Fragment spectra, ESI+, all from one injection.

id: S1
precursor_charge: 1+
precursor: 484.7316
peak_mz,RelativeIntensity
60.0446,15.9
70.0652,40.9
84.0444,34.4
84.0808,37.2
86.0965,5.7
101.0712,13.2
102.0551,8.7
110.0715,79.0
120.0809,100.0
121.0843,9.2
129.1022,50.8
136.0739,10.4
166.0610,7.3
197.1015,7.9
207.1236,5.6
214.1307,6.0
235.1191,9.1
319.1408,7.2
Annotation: Fragments with one fitting formula: 129.1022 C6H13N2O+, 120.0809 C8H10N+, 110.0715 C5H8N3+, 102.0551 C4H8NO2+, 101.0712 C4H9N2O+, 86.0965 C5H12N+, 84.0808 C5H10N+, 84.0444 C4H6NO+, 70.0652 C4H8N+, 60.0446 C2H6NO+. Often a marker: 120.0809 (phenylalanine immonium), 110.0715 (histidine immonium), 84.0808 (lysine or pipecolate immonium); isomers are possible. Formula: undetermined. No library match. The spectrum may be mixed. Observed at 6.1 min. Collision energy 32.

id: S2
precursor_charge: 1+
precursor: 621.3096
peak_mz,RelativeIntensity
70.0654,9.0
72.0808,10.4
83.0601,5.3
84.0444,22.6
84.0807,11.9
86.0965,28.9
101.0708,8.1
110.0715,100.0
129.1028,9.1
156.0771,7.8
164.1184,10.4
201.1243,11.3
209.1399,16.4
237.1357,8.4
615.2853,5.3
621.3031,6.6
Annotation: Fragments with one fitting formula: 164.1184 C9H14N3+, 156.0771 C6H10N3O2+, 129.1028 C6H13N2O+, 110.0715 C5H8N3+, 101.0708 C4H9N2O+, 86.0965 C5H12N+, 84.0807 C5H10N+, 84.0444 C4H6NO+, 83.0601 C4H7N2+, 72.0808 C4H10N+, 70.0654 C4H8N+. Often a marker: 110.0715 (histidine immonium), 86.0965 (leucine or isoleucine immonium), 84.0444 (glutamate or glutamine fragment); isomers are possible. Formula: undetermined. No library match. The spectrum may be mixed. Observed at 6.1 min. Collision energy 32.

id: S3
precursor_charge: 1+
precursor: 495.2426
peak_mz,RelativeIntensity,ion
60.0446,12.2,C2H6NO+
70.0653,41.3,C4H8N+
72.0810,8.0,C4H10N+
84.0445,40.8,C4H6NO+
84.0809,53.5,C5H10N+
86.0965,7.3,C5H12N+
101.0709,13.6,C4H9N2O+
102.0552,16.1,C4H8NO2+
105.0660,11.3,C3H9N2O2+
110.0713,24.6,C5H8N3+
120.0809,100.0,C8H10N+
121.0846,8.6,
129.1023,63.8,C6H13N2O+
130.0502,12.5,C5H8NO3+
201.1240,11.3,C9H17N2O3+
216.0968,9.6,
235.1179,8.9,C10H19O6+
240.1356,8.5,
Annotation: Likely formula C23H34N4O8 ([M+H]+, ion C23H35N4O8+). A better scan would help confirm this. The spectrum may be mixed. Observed at 6.2 min. Collision energy 32.

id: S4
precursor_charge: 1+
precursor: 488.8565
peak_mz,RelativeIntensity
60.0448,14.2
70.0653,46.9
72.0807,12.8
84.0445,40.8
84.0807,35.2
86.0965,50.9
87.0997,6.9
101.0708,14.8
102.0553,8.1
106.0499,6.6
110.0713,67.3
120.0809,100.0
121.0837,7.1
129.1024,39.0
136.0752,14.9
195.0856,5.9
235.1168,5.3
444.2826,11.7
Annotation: Fragments with one fitting formula: 129.1024 C6H13N2O+, 120.0809 C8H10N+, 110.0713 C5H8N3+, 106.0499 C3H8NO3+, 102.0553 C4H8NO2+, 101.0708 C4H9N2O+, 86.0965 C5H12N+, 84.0807 C5H10N+, 84.0445 C4H6NO+, 72.0807 C4H10N+, 70.0653 C4H8N+, 60.0448 C2H6NO+. Often a marker: 120.0809 (phenylalanine immonium), 110.0713 (histidine immonium), 86.0965 (leucine or isoleucine immonium); isomers are possible. Formula: undetermined. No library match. The spectrum may be mixed. Observed at 6.2 min. Collision energy 32.

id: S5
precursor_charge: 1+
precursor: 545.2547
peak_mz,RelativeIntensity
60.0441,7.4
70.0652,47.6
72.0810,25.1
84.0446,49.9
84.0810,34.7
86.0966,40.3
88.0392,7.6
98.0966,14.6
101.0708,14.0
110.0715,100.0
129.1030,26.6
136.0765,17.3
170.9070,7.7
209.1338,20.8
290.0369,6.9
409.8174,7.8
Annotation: Fragments with one fitting formula: 110.0715 C5H8N3+, 101.0708 C4H9N2O+, 98.0966 C6H12N+, 88.0392 C3H6NO2+, 86.0966 C5H12N+, 84.0810 C5H10N+, 84.0446 C4H6NO+, 72.0810 C4H10N+, 70.0652 C4H8N+, 60.0441 C2H6NO+. Often a marker: 110.0715 (histidine immonium), 86.0966 (leucine or isoleucine immonium), 84.0810 (lysine or pipecolate immonium); isomers are possible. Formula: undetermined. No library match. The spectrum may be mixed. Observed at 6.1 min. Collision energy 32.

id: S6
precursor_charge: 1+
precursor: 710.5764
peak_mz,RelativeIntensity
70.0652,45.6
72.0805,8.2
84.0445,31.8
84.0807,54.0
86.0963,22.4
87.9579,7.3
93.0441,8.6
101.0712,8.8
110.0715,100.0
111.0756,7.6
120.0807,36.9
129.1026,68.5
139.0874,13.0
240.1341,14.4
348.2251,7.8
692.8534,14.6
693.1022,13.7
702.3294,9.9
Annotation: Fragments with one fitting formula: 129.1026 C6H13N2O+, 120.0807 C8H10N+, 110.0715 C5H8N3+, 101.0712 C4H9N2O+, 86.0963 C5H12N+, 84.0807 C5H10N+, 84.0445 C4H6NO+, 72.0805 C4H10N+, 70.0652 C4H8N+. Often a marker: 120.0807 (phenylalanine immonium), 110.0715 (histidine immonium), 86.0963 (leucine or isoleucine immonium); isomers are possible. Formula: undetermined. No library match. Observed at 6.2 min. Collision energy 32.

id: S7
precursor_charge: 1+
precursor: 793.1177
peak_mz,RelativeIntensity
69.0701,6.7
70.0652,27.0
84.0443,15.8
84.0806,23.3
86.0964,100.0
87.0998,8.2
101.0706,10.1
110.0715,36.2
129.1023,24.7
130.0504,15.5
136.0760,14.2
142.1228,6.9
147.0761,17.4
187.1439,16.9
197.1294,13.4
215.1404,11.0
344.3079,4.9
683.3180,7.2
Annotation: Fragments with one fitting formula: 147.0761 C5H11N2O3+, 142.1228 C8H16NO+, 136.0760 C8H10NO+, 130.0504 C5H8NO3+, 129.1023 C6H13N2O+, 110.0715 C5H8N3+, 101.0706 C4H9N2O+, 86.0964 C5H12N+, 84.0806 C5H10N+, 84.0443 C4H6NO+, 70.0652 C4H8N+, 69.0701 C5H9+. Often a marker: 110.0715 (histidine immonium), 86.0964 (leucine or isoleucine immonium), 84.0806 (lysine or pipecolate immonium); isomers are possible. Formula: undetermined. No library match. Observed at 6.1 min. Collision energy 32.

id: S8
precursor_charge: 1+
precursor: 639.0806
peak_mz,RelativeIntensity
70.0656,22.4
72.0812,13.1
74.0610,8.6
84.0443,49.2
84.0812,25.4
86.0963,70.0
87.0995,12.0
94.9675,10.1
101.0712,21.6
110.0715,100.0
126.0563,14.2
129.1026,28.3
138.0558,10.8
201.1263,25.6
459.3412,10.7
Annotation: Fragments with one fitting formula: 129.1026 C6H13N2O+, 110.0715 C5H8N3+, 101.0712 C4H9N2O+, 86.0963 C5H12N+, 84.0812 C5H10N+, 84.0443 C4H6NO+, 72.0812 C4H10N+, 70.0656 C4H8N+. Often a marker: 110.0715 (histidine immonium), 86.0963 (leucine or isoleucine immonium), 84.0812 (lysine or pipecolate immonium); isomers are possible. Formula: undetermined. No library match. Observed at 6.1 min. Collision energy 32.

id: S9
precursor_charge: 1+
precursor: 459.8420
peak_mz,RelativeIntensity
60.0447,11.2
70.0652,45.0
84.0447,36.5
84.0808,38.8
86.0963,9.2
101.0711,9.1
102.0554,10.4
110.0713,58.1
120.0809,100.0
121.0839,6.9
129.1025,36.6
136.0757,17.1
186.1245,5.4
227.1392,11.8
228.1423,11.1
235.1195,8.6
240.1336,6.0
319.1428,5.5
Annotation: Fragments with one fitting formula: 136.0757 C8H10NO+, 129.1025 C6H13N2O+, 120.0809 C8H10N+, 110.0713 C5H8N3+, 102.0554 C4H8NO2+, 101.0711 C4H9N2O+, 86.0963 C5H12N+, 84.0808 C5H10N+, 84.0447 C4H6NO+, 70.0652 C4H8N+, 60.0447 C2H6NO+. Often a marker: 136.0757 (tyrosine immonium), 120.0809 (phenylalanine immonium), 110.0713 (histidine immonium); isomers are possible. Formula: undetermined. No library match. The spectrum may be mixed. Observed at 6.2 min. Collision energy 32.

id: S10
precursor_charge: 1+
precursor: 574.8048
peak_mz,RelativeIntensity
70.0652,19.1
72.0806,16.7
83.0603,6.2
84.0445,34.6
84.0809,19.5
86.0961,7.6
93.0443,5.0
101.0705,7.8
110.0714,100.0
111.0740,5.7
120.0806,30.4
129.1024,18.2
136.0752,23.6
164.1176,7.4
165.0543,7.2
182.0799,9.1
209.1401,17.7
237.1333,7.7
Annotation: Fragments with one fitting formula: 129.1024 C6H13N2O+, 120.0806 C8H10N+, 110.0714 C5H8N3+, 101.0705 C4H9N2O+, 93.0443 C5H5N2+, 86.0961 C5H12N+, 84.0809 C5H10N+, 84.0445 C4H6NO+, 83.0603 C4H7N2+, 72.0806 C4H10N+, 70.0652 C4H8N+. Often a marker: 120.0806 (phenylalanine immonium), 110.0714 (histidine immonium), 84.0809 (lysine or pipecolate immonium); isomers are possible. Formula: undetermined. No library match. The spectrum may be mixed. Observed at 6.2 min. Collision energy 32.

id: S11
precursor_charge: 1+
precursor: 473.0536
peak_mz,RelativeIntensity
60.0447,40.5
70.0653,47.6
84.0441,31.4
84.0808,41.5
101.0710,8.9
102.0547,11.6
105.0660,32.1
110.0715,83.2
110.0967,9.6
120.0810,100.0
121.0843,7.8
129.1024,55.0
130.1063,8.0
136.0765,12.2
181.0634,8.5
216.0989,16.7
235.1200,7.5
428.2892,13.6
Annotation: Fragments with one fitting formula: 129.1024 C6H13N2O+, 120.0810 C8H10N+, 110.0967 C7H12N+, 110.0715 C5H8N3+, 105.0660 C3H9N2O2+, 102.0547 C4H8NO2+, 101.0710 C4H9N2O+, 84.0808 C5H10N+, 84.0441 C4H6NO+, 70.0653 C4H8N+, 60.0447 C2H6NO+. Often a marker: 120.0810 (phenylalanine immonium), 110.0715 (histidine immonium), 84.0808 (lysine or pipecolate immonium); isomers are possible. Formula: undetermined. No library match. The spectrum may be mixed. Observed at 6.2 min. Collision energy 32.

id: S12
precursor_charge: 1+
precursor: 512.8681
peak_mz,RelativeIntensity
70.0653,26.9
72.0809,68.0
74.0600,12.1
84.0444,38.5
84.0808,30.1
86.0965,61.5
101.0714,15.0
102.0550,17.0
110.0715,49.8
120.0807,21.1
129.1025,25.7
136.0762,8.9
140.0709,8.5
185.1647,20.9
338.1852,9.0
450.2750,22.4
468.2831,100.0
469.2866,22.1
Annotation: Fragments with one fitting formula: 140.0709 C7H10NO2+, 136.0762 C8H10NO+, 129.1025 C6H13N2O+, 120.0807 C8H10N+, 110.0715 C5H8N3+, 102.0550 C4H8NO2+, 101.0714 C4H9N2O+, 86.0965 C5H12N+, 84.0808 C5H10N+, 84.0444 C4H6NO+, 74.0600 C3H8NO+, 72.0809 C4H10N+, 70.0653 C4H8N+. Often a marker: 120.0807 (phenylalanine immonium), 110.0715 (histidine immonium), 86.0965 (leucine or isoleucine immonium); isomers are possible. Formula: undetermined. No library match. The spectrum may be mixed. Observed at 6.2 min. Collision energy 32.

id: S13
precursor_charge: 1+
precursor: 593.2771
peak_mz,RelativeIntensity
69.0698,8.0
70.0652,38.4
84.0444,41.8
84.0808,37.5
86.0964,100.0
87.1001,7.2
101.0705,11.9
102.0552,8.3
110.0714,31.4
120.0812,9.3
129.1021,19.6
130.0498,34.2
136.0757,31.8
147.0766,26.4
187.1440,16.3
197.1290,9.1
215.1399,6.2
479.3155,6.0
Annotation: Fragments with one fitting formula: 147.0766 C5H11N2O3+, 136.0757 C8H10NO+, 130.0498 C5H8NO3+, 129.1021 C6H13N2O+, 120.0812 C8H10N+, 110.0714 C5H8N3+, 102.0552 C4H8NO2+, 101.0705 C4H9N2O+, 86.0964 C5H12N+, 84.0808 C5H10N+, 84.0444 C4H6NO+, 70.0652 C4H8N+, 69.0698 C5H9+. Often a marker: 136.0757 (tyrosine immonium), 110.0714 (histidine immonium), 86.0964 (leucine or isoleucine immonium); isomers are possible. Tentative formulas, best first: C23H41N6O12+ (score 0.37, explains 94%). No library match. Observed at 6.2 min. Collision energy 32.

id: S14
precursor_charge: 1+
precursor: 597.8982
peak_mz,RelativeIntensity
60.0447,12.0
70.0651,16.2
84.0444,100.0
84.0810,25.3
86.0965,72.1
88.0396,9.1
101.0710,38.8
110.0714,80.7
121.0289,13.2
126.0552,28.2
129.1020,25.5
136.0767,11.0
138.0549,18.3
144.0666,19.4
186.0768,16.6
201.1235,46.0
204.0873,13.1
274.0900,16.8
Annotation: Fragments with one fitting formula: 138.0549 C7H8NO2+, 129.1020 C6H13N2O+, 126.0552 C6H8NO2+, 110.0714 C5H8N3+, 101.0710 C4H9N2O+, 88.0396 C3H6NO2+, 86.0965 C5H12N+, 84.0810 C5H10N+, 84.0444 C4H6NO+, 70.0651 C4H8N+, 60.0447 C2H6NO+. Often a marker: 110.0714 (histidine immonium), 86.0965 (leucine or isoleucine immonium), 84.0810 (lysine or pipecolate immonium); isomers are possible. Formula: undetermined. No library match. The spectrum may be mixed. Observed at 6.1 min. Collision energy 32.

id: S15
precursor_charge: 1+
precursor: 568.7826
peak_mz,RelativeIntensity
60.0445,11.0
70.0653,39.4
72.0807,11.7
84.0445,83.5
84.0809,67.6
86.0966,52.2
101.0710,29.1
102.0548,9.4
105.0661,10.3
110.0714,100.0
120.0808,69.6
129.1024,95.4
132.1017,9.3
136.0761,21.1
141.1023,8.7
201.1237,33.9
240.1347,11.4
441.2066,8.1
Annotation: Fragments with one fitting formula: 141.1023 C7H13N2O+, 136.0761 C8H10NO+, 132.1017 C6H14NO2+, 129.1024 C6H13N2O+, 120.0808 C8H10N+, 110.0714 C5H8N3+, 105.0661 C3H9N2O2+, 102.0548 C4H8NO2+, 101.0710 C4H9N2O+, 86.0966 C5H12N+, 84.0809 C5H10N+, 84.0445 C4H6NO+, 72.0807 C4H10N+, 70.0653 C4H8N+, 60.0445 C2H6NO+. Often a marker: 136.0761 (tyrosine immonium), 120.0808 (phenylalanine immonium), 110.0714 (histidine immonium); isomers are possible. Formula: undetermined. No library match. The spectrum may be mixed. Observed at 6.2 min. Collision energy 32.

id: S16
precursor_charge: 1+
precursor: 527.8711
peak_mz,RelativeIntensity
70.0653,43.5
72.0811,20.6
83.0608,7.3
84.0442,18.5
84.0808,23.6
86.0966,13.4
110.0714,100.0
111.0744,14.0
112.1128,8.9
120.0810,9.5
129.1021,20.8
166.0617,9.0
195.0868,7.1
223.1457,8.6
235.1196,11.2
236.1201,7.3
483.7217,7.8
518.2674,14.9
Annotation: Fragments with one fitting formula: 129.1021 C6H13N2O+, 120.0810 C8H10N+, 110.0714 C5H8N3+, 86.0966 C5H12N+, 84.0808 C5H10N+, 84.0442 C4H6NO+, 83.0608 C4H7N2+, 72.0811 C4H10N+, 70.0653 C4H8N+. Often a marker: 110.0714 (histidine immonium), 84.0808 (lysine or pipecolate immonium), 84.0442 (glutamate or glutamine fragment); isomers are possible. Formula: undetermined. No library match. The spectrum may be mixed. Observed at 6.2 min. Collision energy 32.

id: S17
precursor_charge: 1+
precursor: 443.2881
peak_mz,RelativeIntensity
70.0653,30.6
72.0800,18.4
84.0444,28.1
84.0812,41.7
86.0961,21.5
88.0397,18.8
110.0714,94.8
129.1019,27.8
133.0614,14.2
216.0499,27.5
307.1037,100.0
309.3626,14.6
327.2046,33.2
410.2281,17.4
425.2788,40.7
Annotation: Losses from the precursor: H2O to 425.2788. Fragments with one fitting formula: 110.0714 C5H8N3+, 88.0397 C3H6NO2+, 86.0961 C5H12N+, 84.0812 C5H10N+, 84.0444 C4H6NO+, 70.0653 C4H8N+. Often a marker: 110.0714 (histidine immonium), 86.0961 (leucine or isoleucine immonium), 84.0812 (lysine or pipecolate immonium); isomers are possible. Formula: undetermined. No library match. The spectrum may be mixed. Observed at 6.1 min. Collision energy 32.

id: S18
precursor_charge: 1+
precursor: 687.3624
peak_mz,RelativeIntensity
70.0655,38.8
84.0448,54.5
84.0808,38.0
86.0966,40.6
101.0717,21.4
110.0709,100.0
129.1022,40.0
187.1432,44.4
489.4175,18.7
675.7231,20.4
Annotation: Fragments with one fitting formula: 129.1022 C6H13N2O+, 110.0709 C5H8N3+, 86.0966 C5H12N+, 84.0808 C5H10N+, 84.0448 C4H6NO+, 70.0655 C4H8N+. Often a marker: 110.0709 (histidine immonium), 86.0966 (leucine or isoleucine immonium), 84.0808 (lysine or pipecolate immonium); isomers are possible. Formula: undetermined. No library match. Observed at 6.3 min. Collision energy 32.

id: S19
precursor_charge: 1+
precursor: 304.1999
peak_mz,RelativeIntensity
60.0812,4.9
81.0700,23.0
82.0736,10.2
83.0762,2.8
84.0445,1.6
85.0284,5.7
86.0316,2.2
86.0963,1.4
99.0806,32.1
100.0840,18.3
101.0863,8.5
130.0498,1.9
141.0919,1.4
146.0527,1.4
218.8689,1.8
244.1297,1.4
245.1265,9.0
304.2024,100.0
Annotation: Losses from the precursor: C3H9N to 245.1265. Fragments with one fitting formula: 99.0806 C6H11O+, 85.0284 C4H5O2+, 81.0700 C6H9+, 60.0812 C3H10N+. Often a marker: 85.0284 (the acylcarnitine marker); isomers are possible. Formula: undetermined. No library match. Observed at 6.2 min. Collision energy 32.

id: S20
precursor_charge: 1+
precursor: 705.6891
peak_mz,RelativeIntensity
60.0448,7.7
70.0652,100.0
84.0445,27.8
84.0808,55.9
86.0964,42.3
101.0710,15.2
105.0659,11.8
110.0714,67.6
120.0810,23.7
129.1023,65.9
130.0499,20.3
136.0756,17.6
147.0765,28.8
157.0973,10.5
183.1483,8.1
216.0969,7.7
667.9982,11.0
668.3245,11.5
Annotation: Fragments with one fitting formula: 157.0973 C7H13N2O2+, 147.0765 C5H11N2O3+, 136.0756 C8H10NO+, 130.0499 C5H8NO3+, 129.1023 C6H13N2O+, 120.0810 C8H10N+, 110.0714 C5H8N3+, 105.0659 C3H9N2O2+, 101.0710 C4H9N2O+, 86.0964 C5H12N+, 84.0808 C5H10N+, 84.0445 C4H6NO+, 70.0652 C4H8N+, 60.0448 C2H6NO+. Often a marker: 136.0756 (tyrosine immonium), 120.0810 (phenylalanine immonium), 110.0714 (histidine immonium); isomers are possible. Formula: undetermined. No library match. The spectrum may be mixed. Observed at 6.2 min. Collision energy 32.

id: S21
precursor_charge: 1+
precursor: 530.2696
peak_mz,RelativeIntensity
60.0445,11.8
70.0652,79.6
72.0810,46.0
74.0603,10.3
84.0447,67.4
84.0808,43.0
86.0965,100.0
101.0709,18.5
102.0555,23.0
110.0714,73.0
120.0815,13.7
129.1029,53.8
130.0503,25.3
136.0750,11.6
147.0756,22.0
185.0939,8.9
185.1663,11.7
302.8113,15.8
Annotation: Fragments with one fitting formula: 130.0503 C5H8NO3+, 110.0714 C5H8N3+, 102.0555 C4H8NO2+, 101.0709 C4H9N2O+, 86.0965 C5H12N+, 84.0808 C5H10N+, 84.0447 C4H6NO+, 74.0603 C3H8NO+, 72.0810 C4H10N+, 70.0652 C4H8N+, 60.0445 C2H6NO+. Often a marker: 110.0714 (histidine immonium), 86.0965 (leucine or isoleucine immonium), 84.0808 (lysine or pipecolate immonium); isomers are possible. Formula: undetermined. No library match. Observed at 6.2 min. Collision energy 32.

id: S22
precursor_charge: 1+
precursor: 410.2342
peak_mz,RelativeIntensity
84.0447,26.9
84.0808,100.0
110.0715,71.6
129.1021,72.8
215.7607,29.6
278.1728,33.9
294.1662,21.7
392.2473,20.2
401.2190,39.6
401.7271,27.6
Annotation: Fragments with one fitting formula: 129.1021 C6H13N2O+, 110.0715 C5H8N3+, 84.0808 C5H10N+, 84.0447 C4H6NO+. Often a marker: 110.0715 (histidine immonium), 84.0808 (lysine or pipecolate immonium), 84.0447 (glutamate or glutamine fragment); isomers are possible. Formula: undetermined. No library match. Observed at 6.1 min. Collision energy 32.

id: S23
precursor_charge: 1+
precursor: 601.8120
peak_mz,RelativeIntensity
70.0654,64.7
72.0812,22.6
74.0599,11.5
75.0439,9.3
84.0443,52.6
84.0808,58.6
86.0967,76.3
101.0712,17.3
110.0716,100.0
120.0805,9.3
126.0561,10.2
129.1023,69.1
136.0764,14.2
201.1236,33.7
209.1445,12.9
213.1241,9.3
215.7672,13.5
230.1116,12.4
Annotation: Fragments with one fitting formula: 129.1023 C6H13N2O+, 120.0805 C8H10N+, 110.0716 C5H8N3+, 101.0712 C4H9N2O+, 86.0967 C5H12N+, 84.0808 C5H10N+, 84.0443 C4H6NO+, 75.0439 C3H7O2+, 74.0599 C3H8NO+, 72.0812 C4H10N+, 70.0654 C4H8N+. Often a marker: 110.0716 (histidine immonium), 86.0967 (leucine or isoleucine immonium), 84.0808 (lysine or pipecolate immonium); isomers are possible. Formula: undetermined. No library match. Observed at 6.1 min. Collision energy 32.

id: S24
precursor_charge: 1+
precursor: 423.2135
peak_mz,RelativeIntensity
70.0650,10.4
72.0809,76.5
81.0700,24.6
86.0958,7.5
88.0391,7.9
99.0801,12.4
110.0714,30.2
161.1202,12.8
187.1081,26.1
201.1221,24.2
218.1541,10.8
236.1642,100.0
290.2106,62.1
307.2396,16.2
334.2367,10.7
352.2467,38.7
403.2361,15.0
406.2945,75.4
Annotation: Fragments with one fitting formula: 110.0714 C5H8N3+, 99.0801 C6H11O+, 88.0391 C3H6NO2+, 81.0700 C6H9+, 72.0809 C4H10N+, 70.0650 C4H8N+. Often a marker: 110.0714 (histidine immonium); isomers are possible. Formula: undetermined. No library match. The spectrum may be mixed. Observed at 6.1 min. Collision energy 32.

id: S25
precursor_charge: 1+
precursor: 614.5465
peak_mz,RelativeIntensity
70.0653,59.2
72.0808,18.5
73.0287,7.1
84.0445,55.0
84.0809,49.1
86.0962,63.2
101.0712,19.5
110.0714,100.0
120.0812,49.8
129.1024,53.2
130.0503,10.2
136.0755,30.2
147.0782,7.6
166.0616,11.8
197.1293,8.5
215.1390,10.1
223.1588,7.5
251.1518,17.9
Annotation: Fragments with one fitting formula: 136.0755 C8H10NO+, 130.0503 C5H8NO3+, 129.1024 C6H13N2O+, 120.0812 C8H10N+, 110.0714 C5H8N3+, 101.0712 C4H9N2O+, 86.0962 C5H12N+, 84.0809 C5H10N+, 84.0445 C4H6NO+, 73.0287 C3H5O2+, 72.0808 C4H10N+, 70.0653 C4H8N+. Often a marker: 136.0755 (tyrosine immonium), 120.0812 (phenylalanine immonium), 110.0714 (histidine immonium); isomers are possible. Tentative formulas, best first: C35H72N3O5+ (score 0.15, explains 89%). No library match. The spectrum may be mixed. Observed at 6.1 min. Collision energy 32.

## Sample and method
Organism: Homo sapiens
MS platform: Thermo Q Exactive HF-X Orbitrap
This injection: clinical group: normal semen quality; birth outcome: Not-live birth; material: seminal plasma; seminal quality: NSQ; chromatography: Reversed phase; Acquity UPLC HSS T3 C18 (100 x 2.1mm, 1.8um)
Data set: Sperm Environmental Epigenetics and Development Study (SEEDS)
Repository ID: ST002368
